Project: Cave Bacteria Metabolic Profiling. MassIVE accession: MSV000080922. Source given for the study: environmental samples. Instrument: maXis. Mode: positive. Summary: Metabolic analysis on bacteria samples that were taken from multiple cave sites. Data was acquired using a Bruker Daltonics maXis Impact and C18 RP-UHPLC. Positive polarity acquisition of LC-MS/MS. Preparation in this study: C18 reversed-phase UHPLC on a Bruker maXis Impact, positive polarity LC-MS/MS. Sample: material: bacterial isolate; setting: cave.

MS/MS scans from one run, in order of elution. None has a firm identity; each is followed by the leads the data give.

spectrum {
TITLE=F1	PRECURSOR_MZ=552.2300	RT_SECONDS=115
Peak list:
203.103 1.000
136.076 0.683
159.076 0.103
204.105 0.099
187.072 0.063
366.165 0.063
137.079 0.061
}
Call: Tentatively CC(NC(=O)C(N)CC(=O)O)C(=O)NC(Cc1ccc(O)cc1)C(=O)N1CCCC1C(=O)NC(CO)C(=O)O or a related isomer (C24H33N5O10, [M+H]+). Class: Polypeptides.
Structure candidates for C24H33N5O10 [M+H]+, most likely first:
CC(NC(=O)C(N)CC(=O)O)C(=O)NC(Cc1ccc(O)cc1)C(=O)N1CCCC1C(=O)NC(CO)C(=O)O (55%)
other (45%)
Fragment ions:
m/z 136.076 C8H10NO+
m/z 159.076 C6H11N2O3+
m/z 187.072 C7H11N2O4+
m/z 203.103 C8H15N2O4+

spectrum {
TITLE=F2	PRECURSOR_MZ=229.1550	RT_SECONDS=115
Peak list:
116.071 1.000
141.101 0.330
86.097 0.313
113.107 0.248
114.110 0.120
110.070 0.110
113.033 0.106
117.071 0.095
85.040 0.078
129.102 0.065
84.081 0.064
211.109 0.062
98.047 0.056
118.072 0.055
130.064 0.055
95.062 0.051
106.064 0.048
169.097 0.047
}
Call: Ion formula probably C11H21N2O3+. Class: Carboxylic acids and derivatives. May be an in-source fragment.
Fragment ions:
m/z 84.081 C5H10N+ (loss of C6H11NO3)
m/z 85.040 C3H5N2O+ (loss of C8H16O2)
m/z 86.097 C5H12N+ (loss of C6H9NO3)
m/z 95.062 C5H7N2+ (loss of C6H14O3)
m/z 106.064 C7H8N+ (loss of C4H13NO3)
m/z 113.033 C4H5N2O2+ (loss of C7H16O)
m/z 113.107 C6H13N2+ (loss of C5H8O3)
m/z 116.071 C5H10NO2+ (loss of C6H11NO)
m/z 129.102 C6H13N2O+ (loss of C5H8O2)
m/z 130.064 C9H8N+ (loss of C2H13NO3)
m/z 141.101 C7H13N2O+ (loss of C4H8O2)
m/z 169.097 C8H13N2O2+ (loss of C3H8O)

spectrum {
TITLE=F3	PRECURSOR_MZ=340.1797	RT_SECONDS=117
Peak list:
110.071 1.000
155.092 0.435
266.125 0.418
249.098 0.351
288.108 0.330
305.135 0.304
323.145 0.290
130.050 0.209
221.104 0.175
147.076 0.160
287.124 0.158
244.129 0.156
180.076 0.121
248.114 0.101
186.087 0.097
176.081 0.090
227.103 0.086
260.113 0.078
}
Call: Likely metal adduct ion.

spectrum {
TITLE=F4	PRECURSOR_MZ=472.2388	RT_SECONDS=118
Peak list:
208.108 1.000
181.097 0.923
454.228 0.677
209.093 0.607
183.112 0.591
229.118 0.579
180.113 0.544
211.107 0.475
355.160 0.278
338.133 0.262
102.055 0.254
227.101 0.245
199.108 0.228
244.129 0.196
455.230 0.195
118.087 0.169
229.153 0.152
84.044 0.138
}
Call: Ion formula probably C20H34N5O8+.
Structure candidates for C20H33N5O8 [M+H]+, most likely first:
CC(C)C(NC(=O)C(CCC(=O)O)NC(=O)C1CCCN1C(=O)C(N)CCC(N)=O)C(=O)O (in silico) (13%)
CC(C)C(NC(=O)C(CCC(=O)O)NC(=O)C(CCC(N)=O)NC(=O)C1CCCN1)C(=O)O (in silico) (3%)
other (84%)
Fragment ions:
m/z 84.044 C4H6NO+
m/z 102.055 C4H8NO2+
m/z 118.087 C5H12NO2+
m/z 180.113 C9H14N3O+
m/z 181.097 C9H13N2O2+
m/z 183.112 C9H15N2O2+
m/z 199.108 C9H15N2O3+
m/z 208.108 C10H14N3O2+
m/z 209.093 C10H13N2O3+
m/z 211.107 C10H15N2O3+
m/z 229.118 C10H17N2O4+
m/z 229.153 C11H21N2O3+
m/z 244.129 C10H18N3O4+
m/z 355.160 C15H23N4O6+ (loss of C5H11NO2)
m/z 454.228 C20H32N5O7+ (loss of H2O)

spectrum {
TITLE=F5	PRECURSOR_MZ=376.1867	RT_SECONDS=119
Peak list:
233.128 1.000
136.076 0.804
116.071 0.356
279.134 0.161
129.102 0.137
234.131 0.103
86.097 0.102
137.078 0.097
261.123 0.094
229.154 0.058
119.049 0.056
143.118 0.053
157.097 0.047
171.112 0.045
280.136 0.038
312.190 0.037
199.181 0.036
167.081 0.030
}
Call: Tentatively Pro-Tyr-Pro, O=C(NC(Cc1ccc(O)cc1)C(=O)N1CCCC1C(=O)O)C1CCCN1 or a related isomer (C19H25N3O5, [M+H]+).
Structure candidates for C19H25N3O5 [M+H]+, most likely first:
Pro-Tyr-Pro, O=C(NC(Cc1ccc(O)cc1)C(=O)N1CCCC1C(=O)O)C1CCCN1 (62%)
Tyr-Pro-Pro, NC(Cc1ccc(O)cc1)C(=O)N1CCCC1C(=O)N1CCCC1C(=O)O (8%)
other (30%)
Fragment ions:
m/z 86.097 C5H12N+
m/z 116.071 C5H10NO2+
m/z 119.049 C8H7O+
m/z 129.102 C6H13N2O+
m/z 136.076 C8H10NO+
m/z 143.118 C7H15N2O+
m/z 157.097 C7H13N2O2+
m/z 171.112 C8H15N2O2+
m/z 229.154 C11H21N2O3+ (loss of C8H5NO2)
m/z 233.128 C13H17N2O2+ (loss of C6H9NO3)
m/z 261.123 C14H17N2O3+ (loss of C5H9NO2)
m/z 279.134 C14H19N2O4+ (loss of C5H7NO)

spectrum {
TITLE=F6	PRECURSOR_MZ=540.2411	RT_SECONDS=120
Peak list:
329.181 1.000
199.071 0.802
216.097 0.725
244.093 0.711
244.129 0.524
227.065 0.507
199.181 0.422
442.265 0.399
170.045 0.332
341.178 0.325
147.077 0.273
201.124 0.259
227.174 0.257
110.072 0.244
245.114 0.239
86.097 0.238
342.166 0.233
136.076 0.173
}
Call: C20H39N5O10P+; most likely C20H38N5O10P as [M+H]+. No structure assigned.
Fragment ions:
m/z 86.097 C5H12N+
m/z 147.077 C5H11N2O3+
m/z 199.181 C11H23N2O+
m/z 227.065 C9H11N2O5+
m/z 227.174 C12H23N2O2+
m/z 442.265 C20H36N5O6+ (loss of H3PO4)

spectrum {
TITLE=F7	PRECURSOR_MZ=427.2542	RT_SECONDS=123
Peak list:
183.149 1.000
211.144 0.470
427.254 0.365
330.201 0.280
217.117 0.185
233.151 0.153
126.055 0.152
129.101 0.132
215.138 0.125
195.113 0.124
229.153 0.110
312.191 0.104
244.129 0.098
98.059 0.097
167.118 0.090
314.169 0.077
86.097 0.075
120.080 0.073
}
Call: C20H35N4O6+; most likely C20H34N4O6 as [M+H]+. No structure assigned. This scan alone may not settle the call.
Fragment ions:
m/z 86.097 C5H12N+
m/z 98.059 C5H8NO+
m/z 120.080 C8H10N+
m/z 126.055 C6H8NO2+
m/z 129.101 C6H13N2O+
m/z 167.118 C9H15N2O+
m/z 183.149 C10H19N2O+
m/z 195.113 C10H15N2O2+
m/z 211.144 C11H19N2O2+
m/z 215.138 C10H19N2O3+
m/z 217.117 C9H17N2O4+
m/z 229.153 C11H21N2O3+ (loss of C9H14N2O3)
m/z 233.151 C10H21N2O4+ (loss of C10H14N2O2)
m/z 244.129 C10H18N3O4+ (loss of C10H17NO2)
m/z 312.191 C15H26N3O4+ (loss of C5H9NO2)
m/z 314.169 C14H24N3O5+ (loss of C6H11NO)
m/z 330.201 C15H28N3O5+ (loss of C5H7NO)
m/z 427.254 C20H35N4O6+ (precursor)

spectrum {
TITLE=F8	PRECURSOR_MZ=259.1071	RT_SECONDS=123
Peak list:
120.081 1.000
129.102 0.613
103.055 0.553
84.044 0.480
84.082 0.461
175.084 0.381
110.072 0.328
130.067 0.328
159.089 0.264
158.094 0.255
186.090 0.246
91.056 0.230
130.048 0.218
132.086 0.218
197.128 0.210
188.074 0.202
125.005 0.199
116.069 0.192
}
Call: Ion formula probably C14H15N2O3+. Another ion of the same compound would help confirm this.
Fragment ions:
m/z 84.044 C4H6NO+ (loss of C10H9NO2)
m/z 84.082 C5H10N+ (loss of C9H5NO3)
m/z 91.056 C7H7+ (loss of C7H8N2O3)
m/z 103.055 C8H7+ (loss of C6H8N2O3)
m/z 116.069 C5H10NO2+ (loss of C9H5NO)
m/z 120.081 C8H10N+ (loss of C6H5NO3)
m/z 130.048 C5H8NO3+ (loss of C9H7N)
m/z 130.067 C9H8N+ (loss of C5H7NO3)
m/z 186.090 C12H12NO+ (loss of C2H3NO2)

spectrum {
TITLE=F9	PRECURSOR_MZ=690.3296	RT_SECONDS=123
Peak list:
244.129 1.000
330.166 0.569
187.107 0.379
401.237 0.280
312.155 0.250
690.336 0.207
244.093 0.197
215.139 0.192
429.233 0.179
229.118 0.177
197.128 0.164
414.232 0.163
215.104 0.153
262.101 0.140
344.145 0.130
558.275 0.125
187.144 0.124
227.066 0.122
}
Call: C28H48N7O13+; most likely C28H47N7O13 as [M+H]+. No structure assigned.
Fragment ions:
m/z 187.107 C8H15N2O3+
m/z 187.144 C9H19N2O2+
m/z 197.128 C10H17N2O2+
m/z 215.139 C10H19N2O3+
m/z 690.336 C28H48N7O13+ (precursor)

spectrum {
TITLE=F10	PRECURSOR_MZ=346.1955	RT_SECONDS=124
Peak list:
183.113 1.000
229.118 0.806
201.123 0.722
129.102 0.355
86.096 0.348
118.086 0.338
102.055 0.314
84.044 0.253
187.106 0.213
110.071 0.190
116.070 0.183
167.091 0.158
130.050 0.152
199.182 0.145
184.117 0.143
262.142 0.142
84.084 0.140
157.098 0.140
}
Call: Tentatively Glu-Val-Val, CC(C)C(NC(=O)C(NC(=O)C(N)CCC(=O)O)C(C)C)C(=O)O or a related isomer (C15H27N3O6, [M+H]+).
Structure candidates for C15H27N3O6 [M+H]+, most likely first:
Glu-Val-Val, CC(C)C(NC(=O)C(NC(=O)C(N)CCC(=O)O)C(C)C)C(=O)O (37%)
other (63%)
Fragment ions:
m/z 84.044 C4H6NO+
m/z 86.096 C5H12N+
m/z 102.055 C4H8NO2+
m/z 110.071 C5H8N3+
m/z 116.070 C5H10NO2+
m/z 118.086 C5H12NO2+
m/z 129.102 C6H13N2O+
m/z 130.050 C5H8NO3+
m/z 157.098 C7H13N2O2+ (loss of C8H15NO4)
m/z 167.091 C6H15O5+ (loss of C9H13N3O)
m/z 183.113 C9H15N2O2+ (loss of C6H13NO4)
m/z 187.106 C8H15N2O3+ (loss of C7H13NO3)
m/z 199.182 C11H23N2O+ (loss of C4H5NO5)
m/z 201.123 C9H17N2O3+ (loss of C6H11NO3)
m/z 229.118 C10H17N2O4+ (loss of C5H11NO2)

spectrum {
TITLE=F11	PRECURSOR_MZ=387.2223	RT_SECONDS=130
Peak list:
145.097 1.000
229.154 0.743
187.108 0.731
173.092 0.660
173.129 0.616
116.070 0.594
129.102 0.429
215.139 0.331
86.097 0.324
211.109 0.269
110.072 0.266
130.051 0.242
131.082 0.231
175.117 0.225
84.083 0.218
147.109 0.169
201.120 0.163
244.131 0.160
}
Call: C17H31N4O6+; most likely C17H30N4O6 as [M+H]+. No structure assigned. This scan alone may not settle the call.
Fragment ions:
m/z 86.097 C5H12N+
m/z 110.072 C5H8N3+
m/z 116.070 C5H10NO2+
m/z 129.102 C6H13N2O+
m/z 130.051 C5H8NO3+
m/z 131.082 C5H11N2O2+
m/z 145.097 C6H13N2O2+
m/z 173.092 C7H13N2O3+
m/z 173.129 C8H17N2O2+
m/z 187.108 C8H15N2O3+
m/z 211.109 C10H15N2O3+ (loss of C7H16N2O3)
m/z 215.139 C10H19N2O3+ (loss of C7H12N2O3)
m/z 229.154 C11H21N2O3+ (loss of C6H10N2O3)

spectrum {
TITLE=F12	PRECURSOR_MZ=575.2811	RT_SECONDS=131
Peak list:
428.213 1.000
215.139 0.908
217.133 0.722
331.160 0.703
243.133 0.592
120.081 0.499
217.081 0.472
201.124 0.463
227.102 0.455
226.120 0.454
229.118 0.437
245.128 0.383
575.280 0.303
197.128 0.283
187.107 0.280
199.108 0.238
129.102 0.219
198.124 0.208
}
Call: Tentatively NC(=O)CCC(NC(=O)C1CCCN1C(=O)C1CCCN1C(=O)C(N)Cc1ccccc1)C(=O)NC(CO)C(=O)O or a related isomer (C27H38N6O8, [M+H]+). This scan alone may not settle the call.
Structure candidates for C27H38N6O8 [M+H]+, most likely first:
NC(=O)CCC(NC(=O)C1CCCN1C(=O)C1CCCN1C(=O)C(N)Cc1ccccc1)C(=O)NC(CO)C(=O)O (65%)
other (35%)
Fragment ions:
m/z 120.081 C8H10N+
m/z 129.102 C6H13N2O+
m/z 187.107 C8H15N2O3+
m/z 197.128 C10H17N2O2+
m/z 198.124 C9H16N3O2+
m/z 199.108 C9H15N2O3+
m/z 201.124 C9H17N2O3+
m/z 215.139 C10H19N2O3+
m/z 217.133 C13H17N2O+
m/z 226.120 C10H16N3O3+
m/z 245.128 C14H17N2O2+
m/z 575.280 C27H39N6O8+ (precursor)

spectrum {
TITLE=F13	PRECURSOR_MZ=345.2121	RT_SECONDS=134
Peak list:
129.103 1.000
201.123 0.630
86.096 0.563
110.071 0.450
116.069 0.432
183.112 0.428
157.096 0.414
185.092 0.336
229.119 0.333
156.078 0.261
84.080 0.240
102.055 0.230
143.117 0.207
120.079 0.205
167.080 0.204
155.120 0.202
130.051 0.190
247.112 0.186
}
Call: Fragments with one fitting formula: 155.120 C8H15N2O+, 116.069 C5H10NO2+, 102.055 C4H8NO2+, 86.096 C5H12N+, 84.080 C5H10N+. Possible markers: 86.096 (leucine or isoleucine immonium), 84.080 (lysine or pipecolate immonium). Candidate ion formulas, none certain: C15H29N4O5+ (96% of fragment height).

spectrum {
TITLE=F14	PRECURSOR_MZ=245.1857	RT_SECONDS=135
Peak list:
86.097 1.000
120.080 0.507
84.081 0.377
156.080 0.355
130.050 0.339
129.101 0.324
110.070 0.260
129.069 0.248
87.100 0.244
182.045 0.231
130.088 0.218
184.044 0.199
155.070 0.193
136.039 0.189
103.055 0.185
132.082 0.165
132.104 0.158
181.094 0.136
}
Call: C12H25N2O3+; most likely C12H24N2O3 as [M+H]+. No structure assigned. This scan alone may not settle the call.
Fragment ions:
m/z 84.081 C5H10N+ (loss of C7H15NO3)
m/z 86.097 C5H12N+ (loss of C7H13NO3)
m/z 103.055 C8H7+ (loss of C4H18N2O3)
m/z 120.080 C8H10N+ (loss of C4H15NO3)
m/z 129.069 C10H9+ (loss of C2H16N2O3)
m/z 129.101 C6H13N2O+ (loss of C6H12O2)
m/z 130.050 C5H8NO3+ (loss of C7H17N)
m/z 130.088 C6H12NO2+ (loss of C6H13NO)
m/z 132.082 C9H10N+ (loss of C3H15NO3)
m/z 132.104 C6H14NO2+ (loss of C6H11NO)

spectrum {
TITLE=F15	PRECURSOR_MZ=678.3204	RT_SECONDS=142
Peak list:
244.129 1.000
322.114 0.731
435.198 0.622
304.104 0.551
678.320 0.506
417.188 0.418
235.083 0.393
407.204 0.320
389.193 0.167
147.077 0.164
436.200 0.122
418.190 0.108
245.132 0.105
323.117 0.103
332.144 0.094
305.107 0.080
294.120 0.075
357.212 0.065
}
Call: Ion formula probably C29H44N9O10+.
Fragment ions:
m/z 147.077 C5H11N2O3+
m/z 678.320 C29H44N9O10+ (precursor)

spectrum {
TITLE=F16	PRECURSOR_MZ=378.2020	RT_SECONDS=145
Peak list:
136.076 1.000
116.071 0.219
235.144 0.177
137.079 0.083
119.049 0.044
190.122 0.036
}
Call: Likely Tyr-Val-Pro, CC(C)C(NC(=O)C(N)Cc1ccc(O)cc1)C(=O)N1CCCC1C(=O)O or a close isomer (C19H27N3O5, [M+H]+).
Structure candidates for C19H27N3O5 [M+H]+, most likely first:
Tyr-Val-Pro, CC(C)C(NC(=O)C(N)Cc1ccc(O)cc1)C(=O)N1CCCC1C(=O)O (79%)
other (21%)
Fragment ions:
m/z 116.071 C5H10NO2+
m/z 119.049 C8H7O+
m/z 136.076 C8H10NO+
m/z 235.144 C13H19N2O2+ (loss of C6H9NO3)

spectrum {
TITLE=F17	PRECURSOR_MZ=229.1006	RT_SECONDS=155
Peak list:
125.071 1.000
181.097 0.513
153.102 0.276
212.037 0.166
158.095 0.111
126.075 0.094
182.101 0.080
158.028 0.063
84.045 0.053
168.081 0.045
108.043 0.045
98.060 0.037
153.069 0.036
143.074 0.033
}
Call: Tentatively cyclo(methionylpropyl), CSCCC1NC(=O)C2CCCN2C1=O or a related isomer (C10H16N2O2S, [M+H]+).
Structure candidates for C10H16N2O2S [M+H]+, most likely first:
cyclo(methionylpropyl), CSCCC1NC(=O)C2CCCN2C1=O (51%)
other (49%)
Fragment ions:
m/z 84.045 C4H6NO+ (loss of C6H11NOS)
m/z 108.043 C6H6NO+ (loss of C4H11NOS)
m/z 125.071 C6H9N2O+ (loss of C4H8OS)
m/z 153.102 C8H13N2O+ (loss of C2H4OS)
m/z 158.028 C6H8NO2S+ (loss of C4H9N)
m/z 181.097 C9H13N2O2+ (loss of CH4S)

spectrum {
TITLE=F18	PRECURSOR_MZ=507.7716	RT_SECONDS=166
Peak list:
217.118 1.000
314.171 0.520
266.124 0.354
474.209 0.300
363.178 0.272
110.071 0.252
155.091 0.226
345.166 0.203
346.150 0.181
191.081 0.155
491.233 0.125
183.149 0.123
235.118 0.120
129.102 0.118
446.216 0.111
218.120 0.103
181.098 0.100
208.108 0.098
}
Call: Not annotated.

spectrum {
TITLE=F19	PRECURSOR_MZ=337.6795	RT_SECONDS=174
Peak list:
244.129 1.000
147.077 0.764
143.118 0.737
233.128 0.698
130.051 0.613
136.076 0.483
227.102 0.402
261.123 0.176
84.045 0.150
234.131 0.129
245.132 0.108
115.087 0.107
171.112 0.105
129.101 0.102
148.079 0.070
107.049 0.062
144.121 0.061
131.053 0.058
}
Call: Fragments with one fitting formula: 115.087 C5H11N2O+, 84.045 C4H6NO+.

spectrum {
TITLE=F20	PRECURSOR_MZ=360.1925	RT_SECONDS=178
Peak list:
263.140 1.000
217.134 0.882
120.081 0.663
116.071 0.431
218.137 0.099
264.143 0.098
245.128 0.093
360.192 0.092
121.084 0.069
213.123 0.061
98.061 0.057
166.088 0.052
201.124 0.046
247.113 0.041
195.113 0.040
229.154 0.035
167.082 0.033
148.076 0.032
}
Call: Tentatively Pro-Phe-Pro, O=C(NC(Cc1ccccc1)C(=O)N1CCCC1C(=O)O)C1CCCN1 or a related isomer (C19H25N3O4, [M+H]+). Class: Polypeptides.
Structure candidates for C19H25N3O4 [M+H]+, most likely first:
Pro-Phe-Pro, O=C(NC(Cc1ccccc1)C(=O)N1CCCC1C(=O)O)C1CCCN1 (56%)
Phe-Pro-Pro, NC(Cc1ccccc1)C(=O)N1CCCC1C(=O)N1CCCC1C(=O)O (8%)
other (36%)
Fragment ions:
m/z 98.061 C5H8NO+
m/z 116.071 C5H10NO2+
m/z 120.081 C8H10N+
m/z 166.088 C9H12NO2+ (loss of C10H14N2O2)
m/z 195.113 C10H15N2O2+ (loss of C9H11NO2)
m/z 201.124 C9H17N2O3+ (loss of C10H9NO)
m/z 213.123 C10H17N2O3+ (loss of C9H9NO)
m/z 217.134 C13H17N2O+ (loss of C6H9NO3)
m/z 245.128 C14H17N2O2+ (loss of C5H9NO2)
m/z 247.113 C18H15O+ (loss of CH11N3O3)
m/z 263.140 C14H19N2O3+ (loss of C5H7NO)
m/z 360.192 C19H26N3O4+ (precursor)

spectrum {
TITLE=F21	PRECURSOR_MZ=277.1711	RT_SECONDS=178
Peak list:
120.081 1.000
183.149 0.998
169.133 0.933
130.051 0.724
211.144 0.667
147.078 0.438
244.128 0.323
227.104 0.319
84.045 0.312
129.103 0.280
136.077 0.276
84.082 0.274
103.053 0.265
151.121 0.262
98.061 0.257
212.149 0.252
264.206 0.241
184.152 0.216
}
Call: Fragments with one fitting formula: 84.082 C5H10N+, 84.045 C4H6NO+. Possible markers: 84.082 (lysine or pipecolate immonium), 84.045 (glutamate or glutamine fragment).

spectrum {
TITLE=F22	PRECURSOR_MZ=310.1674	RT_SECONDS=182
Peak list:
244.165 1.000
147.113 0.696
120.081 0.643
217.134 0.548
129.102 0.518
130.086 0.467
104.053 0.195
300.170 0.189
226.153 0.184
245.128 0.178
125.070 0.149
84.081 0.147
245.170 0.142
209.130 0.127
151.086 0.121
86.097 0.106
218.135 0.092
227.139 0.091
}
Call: Fragments with one fitting formula: 86.097 C5H12N+, 84.081 C5H10N+.

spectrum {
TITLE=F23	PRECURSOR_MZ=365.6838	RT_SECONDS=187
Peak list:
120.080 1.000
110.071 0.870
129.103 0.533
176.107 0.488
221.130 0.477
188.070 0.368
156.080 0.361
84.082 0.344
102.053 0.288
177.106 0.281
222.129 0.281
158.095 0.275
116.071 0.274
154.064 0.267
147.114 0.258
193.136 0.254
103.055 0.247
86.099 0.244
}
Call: Fragments with one fitting formula: 116.071 C5H10NO2+, 102.053 C4H8NO2+, 84.082 C5H10N+. Possible markers: 84.082 (lysine or pipecolate immonium).

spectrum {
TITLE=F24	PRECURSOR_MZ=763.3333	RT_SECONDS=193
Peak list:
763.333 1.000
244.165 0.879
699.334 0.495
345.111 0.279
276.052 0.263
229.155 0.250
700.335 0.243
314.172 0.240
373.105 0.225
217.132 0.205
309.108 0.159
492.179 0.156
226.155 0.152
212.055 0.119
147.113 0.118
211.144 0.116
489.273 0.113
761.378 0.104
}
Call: Ion formula probably C35H51N6O11S+.
Fragment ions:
m/z 147.113 C6H15N2O2+
m/z 211.144 C11H19N2O2+
m/z 226.155 C11H20N3O2+
m/z 229.155 C11H21N2O3+
m/z 244.165 C11H22N3O3+
m/z 763.333 C35H51N6O11S+ (precursor)

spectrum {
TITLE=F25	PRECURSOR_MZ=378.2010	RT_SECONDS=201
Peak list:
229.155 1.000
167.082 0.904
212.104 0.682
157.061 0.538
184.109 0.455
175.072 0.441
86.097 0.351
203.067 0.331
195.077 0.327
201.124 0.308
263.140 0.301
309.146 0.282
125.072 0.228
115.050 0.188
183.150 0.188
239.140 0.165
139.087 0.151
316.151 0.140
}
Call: Likely magnesium adduct ion: MgC18H30N2O5+.
